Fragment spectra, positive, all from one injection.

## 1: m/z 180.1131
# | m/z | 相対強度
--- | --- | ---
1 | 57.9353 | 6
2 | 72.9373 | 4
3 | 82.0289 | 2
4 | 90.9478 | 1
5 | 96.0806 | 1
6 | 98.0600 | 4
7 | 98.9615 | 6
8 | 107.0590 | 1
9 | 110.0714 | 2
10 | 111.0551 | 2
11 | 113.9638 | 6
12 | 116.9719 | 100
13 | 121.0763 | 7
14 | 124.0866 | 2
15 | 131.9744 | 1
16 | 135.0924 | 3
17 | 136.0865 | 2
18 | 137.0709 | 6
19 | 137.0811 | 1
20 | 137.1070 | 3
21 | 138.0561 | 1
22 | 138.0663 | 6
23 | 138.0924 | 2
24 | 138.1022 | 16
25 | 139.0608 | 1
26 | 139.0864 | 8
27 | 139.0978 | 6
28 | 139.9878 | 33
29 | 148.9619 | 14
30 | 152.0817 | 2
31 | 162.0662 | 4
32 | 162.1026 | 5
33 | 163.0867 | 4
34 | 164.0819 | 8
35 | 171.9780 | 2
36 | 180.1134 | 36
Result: Best ion formula, uncertain: C9H14N3O+. This scan alone may not settle the call. Some main peaks are unassigned, so the spectrum may be mixed. tR 11.7 min.

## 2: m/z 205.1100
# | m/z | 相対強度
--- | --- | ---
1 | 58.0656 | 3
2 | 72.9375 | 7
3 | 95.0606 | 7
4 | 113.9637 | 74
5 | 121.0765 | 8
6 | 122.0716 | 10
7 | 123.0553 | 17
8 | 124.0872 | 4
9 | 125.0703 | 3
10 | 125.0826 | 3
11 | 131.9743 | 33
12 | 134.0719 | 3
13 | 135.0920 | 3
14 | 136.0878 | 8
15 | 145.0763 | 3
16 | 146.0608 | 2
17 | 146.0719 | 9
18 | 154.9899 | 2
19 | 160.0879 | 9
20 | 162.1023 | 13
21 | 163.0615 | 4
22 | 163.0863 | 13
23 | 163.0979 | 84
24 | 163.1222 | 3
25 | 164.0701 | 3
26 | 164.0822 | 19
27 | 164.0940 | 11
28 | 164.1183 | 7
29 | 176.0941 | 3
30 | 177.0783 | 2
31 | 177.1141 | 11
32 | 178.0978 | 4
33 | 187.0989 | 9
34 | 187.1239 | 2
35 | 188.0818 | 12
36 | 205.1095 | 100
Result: Precursor loses H2O to 187.0989, CO to 177.1141, CH3NO to 160.0879. Small ions: 162.1023 C9H12N3+, 123.0553 C6H7N2O+, 121.0765 C7H9N2+, 95.0606 C5H7N2+. tR 11.7 min.

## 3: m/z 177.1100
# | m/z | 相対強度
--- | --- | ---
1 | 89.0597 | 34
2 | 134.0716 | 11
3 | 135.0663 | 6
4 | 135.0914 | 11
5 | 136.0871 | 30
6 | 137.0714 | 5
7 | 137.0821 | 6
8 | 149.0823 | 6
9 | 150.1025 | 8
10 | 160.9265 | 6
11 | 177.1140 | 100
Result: Possibly a dimer of the ion at 89.0597. tR 11.7 min.

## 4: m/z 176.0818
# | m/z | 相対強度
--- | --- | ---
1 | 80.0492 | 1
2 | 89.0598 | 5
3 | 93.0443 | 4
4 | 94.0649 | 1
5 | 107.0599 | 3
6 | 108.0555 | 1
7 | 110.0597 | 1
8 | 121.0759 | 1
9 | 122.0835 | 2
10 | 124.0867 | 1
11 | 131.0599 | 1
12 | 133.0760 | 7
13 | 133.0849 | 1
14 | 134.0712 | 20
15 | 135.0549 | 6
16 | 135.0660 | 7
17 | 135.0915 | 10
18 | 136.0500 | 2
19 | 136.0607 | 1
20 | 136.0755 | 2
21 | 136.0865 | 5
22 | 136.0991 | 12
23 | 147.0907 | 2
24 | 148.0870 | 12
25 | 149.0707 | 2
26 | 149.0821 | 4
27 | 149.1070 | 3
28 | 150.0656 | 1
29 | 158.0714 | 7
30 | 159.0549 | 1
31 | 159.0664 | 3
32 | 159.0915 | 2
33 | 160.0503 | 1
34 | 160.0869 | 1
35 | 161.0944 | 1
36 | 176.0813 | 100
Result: Fragment formulas: 158.0714 C9H8N3+, 148.0870 C8H10N3+, 134.0712 C7H8N3+. C9H10N3O+; most likely C9H9N3O as [M+H]+. No structure assigned. Estimated probability 0.77. tR 11.7 min.

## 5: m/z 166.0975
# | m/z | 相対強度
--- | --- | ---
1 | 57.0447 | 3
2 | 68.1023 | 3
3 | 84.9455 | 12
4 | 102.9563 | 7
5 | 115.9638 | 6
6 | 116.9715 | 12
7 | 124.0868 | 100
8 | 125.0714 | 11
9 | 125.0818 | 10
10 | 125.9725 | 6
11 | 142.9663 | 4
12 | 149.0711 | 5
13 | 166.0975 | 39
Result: Fragment formulas: 149.0711 C8H9N2O+, 125.0714 C6H9N2O+, 124.0868 C6H10N3+. C8H12N3O+; most likely C8H11N3O as [M+H]+. No structure assigned. Estimated probability 0.73. tR 11.2 min.
Chance of each structure for C8H11N3O [M+H]+: CC(=O)Nc1nc(N)ccc1C (in silico) (0.04); CC(=O)Nc1cc(C)cc(N)n1 (in silico) (0.03); CC(=O)Nc1ccc(C)c(N)n1 (in silico) (0.03); something else (0.90)

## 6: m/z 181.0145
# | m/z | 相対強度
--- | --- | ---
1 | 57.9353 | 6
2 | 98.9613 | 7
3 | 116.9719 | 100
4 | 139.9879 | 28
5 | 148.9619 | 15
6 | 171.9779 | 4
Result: Reads as inorganic or metal-containing ion. Estimated probability 0.80. tR 11.5 min.

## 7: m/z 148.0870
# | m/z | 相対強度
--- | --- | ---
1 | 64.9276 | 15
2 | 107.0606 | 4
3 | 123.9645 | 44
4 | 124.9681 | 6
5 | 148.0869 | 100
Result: Best ion formula, uncertain: C8H10N3+. This scan alone may not settle the call. tR 11.5 min.

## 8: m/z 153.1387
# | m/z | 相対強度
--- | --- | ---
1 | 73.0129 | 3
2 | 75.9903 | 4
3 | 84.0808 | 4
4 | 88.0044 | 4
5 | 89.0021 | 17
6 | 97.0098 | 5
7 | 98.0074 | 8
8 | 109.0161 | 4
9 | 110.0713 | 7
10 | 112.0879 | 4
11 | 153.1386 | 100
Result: Best ion formula, uncertain: C9H17N2+. This scan alone may not settle the call. tR 11.6 min.

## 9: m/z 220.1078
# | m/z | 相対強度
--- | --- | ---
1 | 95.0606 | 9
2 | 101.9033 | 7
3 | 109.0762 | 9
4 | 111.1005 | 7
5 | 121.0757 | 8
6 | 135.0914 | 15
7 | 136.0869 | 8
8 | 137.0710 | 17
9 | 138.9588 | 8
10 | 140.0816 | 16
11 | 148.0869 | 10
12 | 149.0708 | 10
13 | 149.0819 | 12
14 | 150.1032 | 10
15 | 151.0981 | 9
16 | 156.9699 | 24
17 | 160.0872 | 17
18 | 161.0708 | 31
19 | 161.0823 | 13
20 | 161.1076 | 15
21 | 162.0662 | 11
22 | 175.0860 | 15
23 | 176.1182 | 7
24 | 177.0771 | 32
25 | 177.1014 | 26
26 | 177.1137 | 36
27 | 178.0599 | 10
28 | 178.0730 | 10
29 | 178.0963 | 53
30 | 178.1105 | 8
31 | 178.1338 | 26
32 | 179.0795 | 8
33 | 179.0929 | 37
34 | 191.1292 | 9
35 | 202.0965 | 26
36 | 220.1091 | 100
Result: Precursor loses H2O to 202.0965, C2H2O to 178.0963, HNCO to 177.1014, C2H4O2 to 160.0872. Small ions: 161.1076 C10H13N2+, 148.0869 C8H10N3+, 140.0816 C6H10N3O+, 137.0710 C7H9N2O+, 135.0914 C8H11N2+. tR 11.7 min.

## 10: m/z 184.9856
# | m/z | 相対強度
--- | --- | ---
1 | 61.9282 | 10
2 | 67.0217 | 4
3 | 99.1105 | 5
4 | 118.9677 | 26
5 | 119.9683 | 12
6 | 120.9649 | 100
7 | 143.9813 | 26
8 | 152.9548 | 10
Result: Reads as inorganic or metal-containing ion. Estimated probability 0.80. tR 11.7 min.

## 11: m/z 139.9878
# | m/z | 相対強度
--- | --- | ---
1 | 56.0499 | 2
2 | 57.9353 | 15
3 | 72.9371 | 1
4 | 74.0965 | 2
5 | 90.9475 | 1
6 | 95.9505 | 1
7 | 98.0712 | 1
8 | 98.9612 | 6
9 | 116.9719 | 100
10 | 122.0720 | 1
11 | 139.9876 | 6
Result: Reads as nickel adduct ion (NiC4H6N2+). Estimated probability 0.60. tR 11.3 min.

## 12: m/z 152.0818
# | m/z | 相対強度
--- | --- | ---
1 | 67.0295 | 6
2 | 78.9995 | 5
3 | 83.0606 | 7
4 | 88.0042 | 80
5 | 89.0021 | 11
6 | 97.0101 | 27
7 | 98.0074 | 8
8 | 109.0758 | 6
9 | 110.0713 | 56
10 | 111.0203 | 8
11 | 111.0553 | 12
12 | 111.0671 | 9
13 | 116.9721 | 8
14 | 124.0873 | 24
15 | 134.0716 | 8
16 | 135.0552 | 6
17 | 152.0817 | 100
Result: Main product ions: 134.0716 C7H8N3+, 124.0873 C6H10N3+, 111.0553 C5H7N2O+, 110.0713 C5H8N3+, 109.0758 C6H9N2+, 83.0606 C4H7N2+. Best ion formula, uncertain: C7H10N3O+. tR 11.4 min.

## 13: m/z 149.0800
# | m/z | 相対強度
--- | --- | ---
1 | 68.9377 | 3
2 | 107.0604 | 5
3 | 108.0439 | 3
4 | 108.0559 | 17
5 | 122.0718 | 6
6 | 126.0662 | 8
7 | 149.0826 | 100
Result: No annotation. tR 11.3 min.

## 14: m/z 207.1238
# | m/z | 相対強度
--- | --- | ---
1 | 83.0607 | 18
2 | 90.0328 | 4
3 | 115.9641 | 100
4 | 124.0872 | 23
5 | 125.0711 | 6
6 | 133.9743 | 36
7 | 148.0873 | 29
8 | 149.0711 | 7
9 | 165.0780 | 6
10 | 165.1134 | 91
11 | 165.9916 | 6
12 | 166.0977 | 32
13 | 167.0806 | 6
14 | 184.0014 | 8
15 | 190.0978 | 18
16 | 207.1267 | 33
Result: Assigned ions: 166.0977 C8H12N3O+, 165.1134 C8H13N4+, 148.0873 C8H10N3+, 124.0872 C6H10N3+. Ion formula C10H15N4O+; adduct and structure open. Estimated probability 0.95. tR 11.7 min.

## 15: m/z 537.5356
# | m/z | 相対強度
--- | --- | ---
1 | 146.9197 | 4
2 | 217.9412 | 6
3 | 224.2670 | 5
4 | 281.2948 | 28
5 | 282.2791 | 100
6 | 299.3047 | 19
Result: Assigned ions: 299.3047 C18H39N2O+, 282.2791 C18H36NO+, 281.2948 C18H37N2+. [M+H]+ of C34H68N2O2; probably N-[2-(hexadecanoylamino)ethyl]hexadecanamide, CCCCCCCCCCCCCCCC(=O)NCCNC(=O)CCCCCCCCCCCCCCC or a near isomer. Class: Fatty Acyls. Estimated probability 0.72. tR 11.5 min.
Chance of each structure for C34H68N2O2 [M+H]+: N-[2-(hexadecanoylamino)ethyl]hexadecanamide, CCCCCCCCCCCCCCCC(=O)NCCNC(=O)CCCCCCCCCCCCCCC (0.72); 2-hexyl-N-[2-(2-hexyldecanoylamino)ethyl]decanamide, CCCCCCCCC(CCCCCC)C(=O)NCCNC(=O)C(CCCCCC)CCCCCCCC (0.04); something else (0.24)

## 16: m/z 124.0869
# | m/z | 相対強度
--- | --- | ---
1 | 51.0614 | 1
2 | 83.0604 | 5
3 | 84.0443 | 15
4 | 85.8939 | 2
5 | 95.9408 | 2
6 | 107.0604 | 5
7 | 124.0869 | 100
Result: Peaks explained: 107.0604 C6H7N2+, 83.0604 C4H7N2+. Ion formula C6H10N3+; adduct and structure open. tR 11.2 min.

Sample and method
Instrument: Q Exactive
Method: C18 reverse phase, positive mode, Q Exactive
Run type: blank
Project: ONR Primary - Stool
Keywords: sleep, GNPS, ONR, Stool, Metabolomics
